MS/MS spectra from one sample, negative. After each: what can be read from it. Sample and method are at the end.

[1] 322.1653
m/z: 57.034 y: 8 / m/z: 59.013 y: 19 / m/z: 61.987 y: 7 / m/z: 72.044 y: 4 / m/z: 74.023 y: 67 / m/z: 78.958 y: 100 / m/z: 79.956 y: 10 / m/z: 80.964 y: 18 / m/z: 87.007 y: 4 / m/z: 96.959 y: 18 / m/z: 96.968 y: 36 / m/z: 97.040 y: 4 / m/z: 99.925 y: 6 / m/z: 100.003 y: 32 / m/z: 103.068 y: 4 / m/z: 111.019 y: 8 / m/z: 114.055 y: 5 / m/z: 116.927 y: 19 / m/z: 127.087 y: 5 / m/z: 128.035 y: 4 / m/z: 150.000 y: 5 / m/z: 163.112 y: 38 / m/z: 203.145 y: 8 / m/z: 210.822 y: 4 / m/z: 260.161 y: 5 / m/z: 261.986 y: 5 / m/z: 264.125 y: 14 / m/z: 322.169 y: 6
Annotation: C17H24NO5-; most likely C17H25NO5 as [M-H]-. No structure assigned. Some main peaks are unassigned, so the spectrum may be mixed.

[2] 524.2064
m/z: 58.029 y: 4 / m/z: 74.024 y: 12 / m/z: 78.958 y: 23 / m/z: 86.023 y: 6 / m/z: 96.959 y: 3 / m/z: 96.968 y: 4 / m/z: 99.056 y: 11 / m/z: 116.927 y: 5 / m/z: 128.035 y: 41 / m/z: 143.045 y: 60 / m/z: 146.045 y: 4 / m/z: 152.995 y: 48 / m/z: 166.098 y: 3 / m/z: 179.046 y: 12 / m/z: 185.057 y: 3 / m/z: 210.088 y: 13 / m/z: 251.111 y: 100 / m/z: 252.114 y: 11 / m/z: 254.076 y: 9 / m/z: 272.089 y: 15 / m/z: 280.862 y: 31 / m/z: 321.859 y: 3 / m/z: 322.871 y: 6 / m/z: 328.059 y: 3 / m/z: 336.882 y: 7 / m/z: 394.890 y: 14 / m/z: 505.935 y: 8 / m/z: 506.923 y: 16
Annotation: Small ions: 143.045 C5H7N2O3-, 128.035 C5H6NO3-, 99.056 C4H7N2O-, 74.024 C2H4NO2-.

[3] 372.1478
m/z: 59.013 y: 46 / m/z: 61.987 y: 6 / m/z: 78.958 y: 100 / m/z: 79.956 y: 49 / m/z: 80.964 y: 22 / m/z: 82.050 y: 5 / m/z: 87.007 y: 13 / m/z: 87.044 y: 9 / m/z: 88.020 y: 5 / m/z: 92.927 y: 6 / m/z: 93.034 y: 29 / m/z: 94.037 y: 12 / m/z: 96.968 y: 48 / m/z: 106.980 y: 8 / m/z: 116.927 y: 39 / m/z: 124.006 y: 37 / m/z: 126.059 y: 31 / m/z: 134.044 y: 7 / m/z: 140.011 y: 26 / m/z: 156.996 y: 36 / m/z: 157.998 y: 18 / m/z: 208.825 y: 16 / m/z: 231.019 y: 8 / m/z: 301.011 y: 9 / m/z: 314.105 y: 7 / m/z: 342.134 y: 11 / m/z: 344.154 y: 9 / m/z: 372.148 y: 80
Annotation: Precursor loses CH2O to 342.134. Small ions: 93.034 C6H5O-, 87.044 C4H7O2-, 87.007 C3H3O3-, 59.013 C2H3O2-. Often a marker: 93.034 (phenolate); isomers are possible.

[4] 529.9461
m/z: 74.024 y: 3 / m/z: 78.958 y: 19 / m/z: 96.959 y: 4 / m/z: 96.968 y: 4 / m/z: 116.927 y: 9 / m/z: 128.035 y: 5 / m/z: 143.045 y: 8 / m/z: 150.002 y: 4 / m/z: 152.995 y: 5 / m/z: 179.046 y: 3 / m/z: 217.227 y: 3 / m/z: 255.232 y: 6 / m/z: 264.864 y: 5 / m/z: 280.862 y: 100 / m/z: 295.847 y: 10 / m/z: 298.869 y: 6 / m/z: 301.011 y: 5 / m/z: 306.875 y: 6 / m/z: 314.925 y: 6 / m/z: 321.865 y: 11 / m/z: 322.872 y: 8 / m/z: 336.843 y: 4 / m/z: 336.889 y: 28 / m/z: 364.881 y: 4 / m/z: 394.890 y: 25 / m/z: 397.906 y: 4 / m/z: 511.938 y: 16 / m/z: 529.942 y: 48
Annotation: Reads as inorganic or metal-containing ion. Estimated probability 0.80.

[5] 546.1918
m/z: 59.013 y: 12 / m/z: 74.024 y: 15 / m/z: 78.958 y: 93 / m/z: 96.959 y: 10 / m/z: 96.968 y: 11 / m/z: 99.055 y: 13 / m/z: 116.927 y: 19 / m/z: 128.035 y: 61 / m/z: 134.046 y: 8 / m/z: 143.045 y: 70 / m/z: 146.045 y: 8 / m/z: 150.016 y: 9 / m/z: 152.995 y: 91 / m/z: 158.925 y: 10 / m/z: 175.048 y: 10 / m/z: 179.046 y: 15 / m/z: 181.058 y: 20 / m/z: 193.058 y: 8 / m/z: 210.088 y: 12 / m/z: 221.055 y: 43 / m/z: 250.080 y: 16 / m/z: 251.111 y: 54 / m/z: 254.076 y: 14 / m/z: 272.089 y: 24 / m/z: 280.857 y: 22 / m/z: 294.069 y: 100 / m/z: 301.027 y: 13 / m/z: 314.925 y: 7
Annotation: Small ions: 146.045 C5H8NO4-, 143.045 C5H7N2O3-, 128.035 C5H6NO3-, 99.055 C4H7N2O-, 74.024 C2H4NO2-, 59.013 C2H3O2-.

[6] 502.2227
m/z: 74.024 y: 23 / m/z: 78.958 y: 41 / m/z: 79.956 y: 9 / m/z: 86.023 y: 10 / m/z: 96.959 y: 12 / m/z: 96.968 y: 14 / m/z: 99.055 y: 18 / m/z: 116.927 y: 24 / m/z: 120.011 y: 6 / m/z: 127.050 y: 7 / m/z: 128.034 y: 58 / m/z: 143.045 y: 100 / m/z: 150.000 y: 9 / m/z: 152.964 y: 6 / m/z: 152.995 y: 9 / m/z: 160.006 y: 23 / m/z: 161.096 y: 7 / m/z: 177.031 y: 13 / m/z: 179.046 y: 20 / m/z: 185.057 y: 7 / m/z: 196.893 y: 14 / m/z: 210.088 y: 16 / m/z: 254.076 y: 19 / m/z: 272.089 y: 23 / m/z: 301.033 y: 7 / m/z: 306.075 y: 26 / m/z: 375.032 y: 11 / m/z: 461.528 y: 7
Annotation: Small ions: 143.045 C5H7N2O3-, 128.034 C5H6NO3-, 127.050 C5H7N2O2-, 99.055 C4H7N2O-, 86.023 C3H4NO2-, 74.024 C2H4NO2-. Often a marker: 74.024 (glycinate); isomers are possible.

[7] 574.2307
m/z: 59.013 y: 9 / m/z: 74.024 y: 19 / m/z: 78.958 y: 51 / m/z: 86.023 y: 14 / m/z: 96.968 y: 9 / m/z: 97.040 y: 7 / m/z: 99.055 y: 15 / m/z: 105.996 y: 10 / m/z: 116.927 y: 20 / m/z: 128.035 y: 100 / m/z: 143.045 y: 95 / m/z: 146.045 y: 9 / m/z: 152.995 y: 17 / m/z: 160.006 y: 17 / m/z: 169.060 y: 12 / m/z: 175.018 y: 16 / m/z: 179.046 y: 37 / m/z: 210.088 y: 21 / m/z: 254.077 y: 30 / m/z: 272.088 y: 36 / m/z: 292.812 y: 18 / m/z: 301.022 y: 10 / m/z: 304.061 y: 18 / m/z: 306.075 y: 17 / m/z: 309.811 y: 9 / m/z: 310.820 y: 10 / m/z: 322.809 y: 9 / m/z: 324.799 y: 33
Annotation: Small ions: 146.045 C5H8NO4-, 143.045 C5H7N2O3-, 128.035 C5H6NO3-, 99.055 C4H7N2O-, 97.040 C4H5N2O-, 86.023 C3H4NO2-, 74.024 C2H4NO2-, 59.013 C2H3O2-. Often a marker: 74.024 (glycinate); isomers are possible.

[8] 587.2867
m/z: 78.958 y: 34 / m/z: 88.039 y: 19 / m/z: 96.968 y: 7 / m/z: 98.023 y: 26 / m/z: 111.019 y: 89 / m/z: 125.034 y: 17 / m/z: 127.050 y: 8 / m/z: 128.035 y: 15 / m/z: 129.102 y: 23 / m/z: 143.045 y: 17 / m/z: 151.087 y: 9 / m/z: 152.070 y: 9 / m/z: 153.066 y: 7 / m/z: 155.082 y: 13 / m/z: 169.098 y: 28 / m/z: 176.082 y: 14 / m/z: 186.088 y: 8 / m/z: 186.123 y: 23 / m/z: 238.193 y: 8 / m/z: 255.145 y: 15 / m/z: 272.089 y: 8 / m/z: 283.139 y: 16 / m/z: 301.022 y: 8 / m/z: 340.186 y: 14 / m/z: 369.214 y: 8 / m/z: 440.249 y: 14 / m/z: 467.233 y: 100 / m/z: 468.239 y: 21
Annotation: Small ions: 155.082 C7H11N2O2-, 153.066 C7H9N2O2-, 152.070 C8H10NO2-, 151.087 C8H11N2O-, 143.045 C5H7N2O3-, 128.035 C5H6NO3-, 127.050 C5H7N2O2-, 125.034 C5H5N2O2-, 111.019 C4H3N2O2-, 88.039 C3H6NO2-.

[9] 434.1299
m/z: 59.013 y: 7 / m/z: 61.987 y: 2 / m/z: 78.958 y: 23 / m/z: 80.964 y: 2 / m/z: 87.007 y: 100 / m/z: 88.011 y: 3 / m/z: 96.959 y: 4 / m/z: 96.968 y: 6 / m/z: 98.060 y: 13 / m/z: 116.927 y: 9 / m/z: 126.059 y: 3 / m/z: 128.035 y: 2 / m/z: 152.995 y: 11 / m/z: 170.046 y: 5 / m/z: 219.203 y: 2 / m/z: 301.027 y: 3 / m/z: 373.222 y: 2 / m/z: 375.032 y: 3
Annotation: Ion formula probably C17H24NO12-. Estimated probability 0.68.
Peaks:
98.060 C5H8NO-
87.007 C3H3O3-
59.013 C2H3O2-

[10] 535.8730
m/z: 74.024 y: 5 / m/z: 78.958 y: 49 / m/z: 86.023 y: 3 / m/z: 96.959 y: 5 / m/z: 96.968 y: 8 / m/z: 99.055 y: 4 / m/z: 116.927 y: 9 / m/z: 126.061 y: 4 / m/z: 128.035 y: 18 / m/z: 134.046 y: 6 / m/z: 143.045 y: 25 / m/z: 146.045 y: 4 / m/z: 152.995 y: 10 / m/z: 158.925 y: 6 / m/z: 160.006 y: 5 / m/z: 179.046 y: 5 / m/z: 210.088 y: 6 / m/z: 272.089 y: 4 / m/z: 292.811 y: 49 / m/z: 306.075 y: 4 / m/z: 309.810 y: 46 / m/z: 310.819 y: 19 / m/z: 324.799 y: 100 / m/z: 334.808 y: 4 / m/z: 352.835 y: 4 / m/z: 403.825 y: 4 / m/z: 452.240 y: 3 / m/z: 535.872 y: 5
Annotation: Reads as inorganic or metal-containing ion. Estimated probability 0.80.

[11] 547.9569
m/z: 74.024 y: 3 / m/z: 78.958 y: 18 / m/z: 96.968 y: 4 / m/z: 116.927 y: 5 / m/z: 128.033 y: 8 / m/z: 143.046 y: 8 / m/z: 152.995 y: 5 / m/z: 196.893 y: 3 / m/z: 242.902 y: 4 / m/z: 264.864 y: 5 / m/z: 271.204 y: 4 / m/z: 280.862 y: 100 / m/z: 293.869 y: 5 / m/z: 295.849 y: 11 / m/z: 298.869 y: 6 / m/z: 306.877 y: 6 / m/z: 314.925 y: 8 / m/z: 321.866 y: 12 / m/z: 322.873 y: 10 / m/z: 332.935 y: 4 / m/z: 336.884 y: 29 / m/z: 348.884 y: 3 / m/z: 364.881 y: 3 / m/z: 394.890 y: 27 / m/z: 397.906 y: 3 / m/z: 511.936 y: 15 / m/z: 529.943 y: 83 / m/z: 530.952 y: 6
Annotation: Reads as inorganic or metal-containing ion. Estimated probability 0.80.

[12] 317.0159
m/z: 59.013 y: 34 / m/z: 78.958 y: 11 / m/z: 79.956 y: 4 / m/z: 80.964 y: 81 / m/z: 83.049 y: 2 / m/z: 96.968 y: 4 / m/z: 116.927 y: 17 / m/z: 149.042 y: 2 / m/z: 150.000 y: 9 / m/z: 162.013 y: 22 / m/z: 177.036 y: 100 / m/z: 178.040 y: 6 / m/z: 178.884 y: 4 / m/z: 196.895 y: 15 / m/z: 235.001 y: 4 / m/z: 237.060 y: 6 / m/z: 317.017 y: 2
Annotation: C12H13O6S2-; most likely C12H14O6S2 as [M-H]-. No structure assigned. Estimated probability 0.84.
Peaks:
317.017 precursor
177.036 C10H9OS-
162.013 C9H6OS-•
80.964 HO3S-
59.013 C2H3O2-

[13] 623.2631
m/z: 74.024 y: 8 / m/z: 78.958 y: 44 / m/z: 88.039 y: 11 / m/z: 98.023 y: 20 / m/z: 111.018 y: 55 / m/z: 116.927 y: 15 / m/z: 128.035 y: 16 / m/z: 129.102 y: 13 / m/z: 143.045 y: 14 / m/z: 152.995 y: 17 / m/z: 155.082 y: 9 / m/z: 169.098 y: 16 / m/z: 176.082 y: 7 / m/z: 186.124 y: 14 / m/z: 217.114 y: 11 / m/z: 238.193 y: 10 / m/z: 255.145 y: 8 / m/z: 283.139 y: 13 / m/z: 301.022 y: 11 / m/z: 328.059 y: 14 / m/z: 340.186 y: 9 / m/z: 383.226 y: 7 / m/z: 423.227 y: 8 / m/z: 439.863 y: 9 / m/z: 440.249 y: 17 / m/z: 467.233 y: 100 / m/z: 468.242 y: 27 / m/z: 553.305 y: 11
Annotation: Small ions: 155.082 C7H11N2O2-, 143.045 C5H7N2O3-, 128.035 C5H6NO3-, 111.018 C4H3N2O2-, 88.039 C3H6NO2-, 74.024 C2H4NO2-.

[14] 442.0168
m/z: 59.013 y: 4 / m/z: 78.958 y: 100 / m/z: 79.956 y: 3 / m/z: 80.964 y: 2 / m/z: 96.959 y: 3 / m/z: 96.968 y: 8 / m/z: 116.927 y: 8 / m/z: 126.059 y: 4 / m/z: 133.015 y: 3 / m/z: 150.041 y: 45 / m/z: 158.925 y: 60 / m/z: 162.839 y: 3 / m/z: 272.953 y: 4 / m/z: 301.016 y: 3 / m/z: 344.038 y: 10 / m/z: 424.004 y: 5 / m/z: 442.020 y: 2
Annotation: [M-H]- of C10H15N5O11P2, probably Guanosine diphosphate, Nc1nc(=O)c2ncn(C3OC(COP(=O)(O)OP(=O)(O)O)C(O)C3O)c2[nH]1. Estimated probability 0.82.
Peaks:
424.004 C10H12N5O10P2-
344.038 C10H11N5O7P- (*P(=O)(O)OCC1OC(n2cnc3c(=O)nc(N)[nH]c32)C(O)C1O)
150.041 C5H4N5O- (*n1cnc2c(=O)nc(N)[nH]c21)
96.968 H2O4P- dihydrogen phosphate
78.958 O3P- metaphosphate
59.013 C2H3O2-
Candidates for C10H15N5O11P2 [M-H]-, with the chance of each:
Guanosine diphosphate, Nc1nc(=O)c2ncn(C3OC(COP(=O)(O)OP(=O)(O)O)C(O)C3O)c2[nH]1, p=82%
none of these, p=18%

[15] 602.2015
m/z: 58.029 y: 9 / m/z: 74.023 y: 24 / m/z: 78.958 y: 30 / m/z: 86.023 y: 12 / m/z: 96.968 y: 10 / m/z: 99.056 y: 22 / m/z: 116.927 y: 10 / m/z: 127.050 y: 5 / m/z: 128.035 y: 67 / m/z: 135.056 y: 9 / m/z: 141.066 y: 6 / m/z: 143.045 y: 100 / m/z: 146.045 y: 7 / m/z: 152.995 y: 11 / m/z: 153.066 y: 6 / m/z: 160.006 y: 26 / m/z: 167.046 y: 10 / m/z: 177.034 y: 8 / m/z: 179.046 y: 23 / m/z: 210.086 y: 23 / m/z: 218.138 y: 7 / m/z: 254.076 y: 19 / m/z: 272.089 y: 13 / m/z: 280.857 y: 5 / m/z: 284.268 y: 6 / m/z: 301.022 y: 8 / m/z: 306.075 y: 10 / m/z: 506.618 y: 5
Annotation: C25H36N3O12S-; most likely C25H37N3O12S as [M-H]-. No structure assigned. Estimated probability 0.84.
Peaks:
272.089 C12H16O7-•
254.076 C10H12N3O5-
218.138 C10H20NO4-
210.086 C9H12N3O3-
160.006 C5H6NO3S-
153.066 C7H9N2O2-
146.045 C5H8NO4-
143.045 C5H7N2O3-
141.066 C6H9N2O2-
135.056 C7H7N2O-
128.035 C5H6NO3-
127.050 C5H7N2O2-
99.056 C4H7N2O-
86.023 C3H4NO2-
74.023 C2H4NO2-
58.029 C2H4NO-
Candidates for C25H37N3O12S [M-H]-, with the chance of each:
DON-10-glutathione, CC1C(=O)C(O)C2(CO)C(OC3C(O)CC2(C)C32CO2)C1SCC(NC(=O)CCC(N)C(=O)O)C(=O)NCC(=O)O, p=10%
none of these, p=90%

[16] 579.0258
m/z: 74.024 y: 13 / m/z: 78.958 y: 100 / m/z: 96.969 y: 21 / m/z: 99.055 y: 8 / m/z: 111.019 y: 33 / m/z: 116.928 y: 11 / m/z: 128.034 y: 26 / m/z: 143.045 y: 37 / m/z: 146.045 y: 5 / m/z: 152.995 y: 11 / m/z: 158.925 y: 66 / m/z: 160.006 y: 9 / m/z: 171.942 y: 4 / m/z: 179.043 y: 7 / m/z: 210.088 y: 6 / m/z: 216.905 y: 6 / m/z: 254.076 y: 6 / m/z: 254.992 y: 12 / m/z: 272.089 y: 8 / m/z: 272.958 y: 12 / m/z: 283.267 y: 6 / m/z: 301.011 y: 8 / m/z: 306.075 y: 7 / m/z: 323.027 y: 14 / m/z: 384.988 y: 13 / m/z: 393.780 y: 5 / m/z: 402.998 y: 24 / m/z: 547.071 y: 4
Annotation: Tentatively Uridine 5'-diphosphoglucuronic acid, O=C(O)C1OC(OP(=O)(O)OP(=O)(O)OCC2OC(n3ccc(=O)[nH]c3=O)C(O)C2O)C(O)C(O)C1O or a related isomer (C15H22N2O18P2, [M-H]-). Estimated probability 0.53.
Peaks:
301.011 C11H10O8P-
210.088 C7H17NO4P-
152.995 C3H6O5P-
146.045 C5H8NO4-
143.045 C5H7N2O3-
128.034 C5H6NO3-
111.019 C4H3N2O2-
99.055 C4H7N2O-
96.969 H2O4P-
78.958 O3P-
74.024 C2H4NO2-
Candidates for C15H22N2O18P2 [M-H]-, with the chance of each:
Uridine 5'-diphosphoglucuronic acid, O=C(O)C1OC(OP(=O)(O)OP(=O)(O)OCC2OC(n3ccc(=O)[nH]c3=O)C(O)C2O)C(O)C(O)C1O, p=32%
O=C(OC1C(COP(=O)(O)OP(=O)(O)O)OC(n2ccc(=O)[nH]c2=O)C1O)C(=O)C(O)C(O)C(O)CO, p=9%
O=CC(O)C(O)C(O)C(O)C(=O)OP(=O)(OCC1OC(n2ccc(=O)[nH]c2=O)C(O)C1O)OP(=O)(O)O, p=7%
O=CC(O)C(O)C(O)C(OP(=O)(OCC1OC(n2ccc(=O)[nH]c2=O)C(O)C1O)OP(=O)(O)O)C(=O)O, p=3%
none of these, p=49%

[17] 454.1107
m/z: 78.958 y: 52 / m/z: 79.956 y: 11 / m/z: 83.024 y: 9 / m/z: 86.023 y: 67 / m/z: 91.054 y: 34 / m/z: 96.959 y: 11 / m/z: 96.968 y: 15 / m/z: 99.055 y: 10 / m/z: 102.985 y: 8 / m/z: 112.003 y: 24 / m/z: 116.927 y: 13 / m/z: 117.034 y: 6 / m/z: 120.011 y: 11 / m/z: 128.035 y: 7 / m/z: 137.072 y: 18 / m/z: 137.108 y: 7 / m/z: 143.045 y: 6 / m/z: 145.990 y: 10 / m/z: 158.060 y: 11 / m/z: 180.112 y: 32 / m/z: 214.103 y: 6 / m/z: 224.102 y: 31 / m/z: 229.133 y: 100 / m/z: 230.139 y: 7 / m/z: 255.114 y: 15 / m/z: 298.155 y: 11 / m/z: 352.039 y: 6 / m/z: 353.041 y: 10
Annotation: Ion formula probably C19H24N3O6S2-. Estimated probability 0.59.
Peaks:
353.041 C18H13N2O2S2-
352.039 C14H14N3O4S2-
298.155 C17H20N3O2-
229.133 C14H17N2O-
224.102 C10H14N3O3-
214.103 C5H16N3O6-
180.112 C9H14N3O-
158.060 C10H8NO-
145.990 C4H4NO3S-
143.045 C5H7N2O3-
137.108 C8H13N2-
137.072 C7H9N2O-
128.035 C5H6NO3-
120.011 C3H6NO2S-
117.034 C8H5O-
112.003 C4H2NO3-
102.985 C3H3O2S-
99.055 C4H7N2O-
96.959 HO4S-
91.054 C7H7-
86.023 C3H4NO2-
83.024 C3H3N2O-

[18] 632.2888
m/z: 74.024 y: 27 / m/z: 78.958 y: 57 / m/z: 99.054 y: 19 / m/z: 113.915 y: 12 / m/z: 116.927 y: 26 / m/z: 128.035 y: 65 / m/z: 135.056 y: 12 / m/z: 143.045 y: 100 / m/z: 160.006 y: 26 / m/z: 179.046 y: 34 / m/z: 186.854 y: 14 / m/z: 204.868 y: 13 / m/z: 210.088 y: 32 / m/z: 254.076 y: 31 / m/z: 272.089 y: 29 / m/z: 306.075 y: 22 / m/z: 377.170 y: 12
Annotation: Small ions: 143.045 C5H7N2O3-, 128.035 C5H6NO3-, 74.024 C2H4NO2-. Often a marker: 74.024 (glycinate); isomers are possible.

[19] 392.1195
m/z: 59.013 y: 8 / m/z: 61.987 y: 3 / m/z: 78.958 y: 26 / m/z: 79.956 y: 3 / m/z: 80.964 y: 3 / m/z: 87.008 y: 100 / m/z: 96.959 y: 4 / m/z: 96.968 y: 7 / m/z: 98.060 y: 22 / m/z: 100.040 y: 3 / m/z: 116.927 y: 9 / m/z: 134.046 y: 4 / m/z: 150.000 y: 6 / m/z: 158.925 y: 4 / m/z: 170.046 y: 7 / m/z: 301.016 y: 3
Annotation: C15H22NO11-; most likely C15H23NO11 as [M-H]-. No structure assigned. Estimated probability 0.87.
Peaks:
134.046 C4H8NO4-
98.060 C5H8NO-
87.008 C3H3O3-
59.013 C2H3O2-
Candidates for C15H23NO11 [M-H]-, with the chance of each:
CC(=O)NC1C(O)CC(O)(C(=O)O)OC1C(O)C(COC(C)=O)OC(C)=O, p=9%
CC(=O)NC1C(O)CC(O)(C(=O)O)OC1C(OC(C)=O)C(O)COC(C)=O, p=7%
none of these, p=84%

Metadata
Study organism: Rattus norvegicus
Mass spectrometer: Thermo Q Exactive HF-X Orbitrap
Preparation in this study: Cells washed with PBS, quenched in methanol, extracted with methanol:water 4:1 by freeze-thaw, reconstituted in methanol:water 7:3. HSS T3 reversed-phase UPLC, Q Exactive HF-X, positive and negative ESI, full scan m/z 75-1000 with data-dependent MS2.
Sample: method: negative ion mode, reversed phase HSS T3; material: Rat H9C2 cell line; chromatography: Reversed phase; ACQUITY UPLC HSS T3 (100 x 2.1mm,1.8um)
Data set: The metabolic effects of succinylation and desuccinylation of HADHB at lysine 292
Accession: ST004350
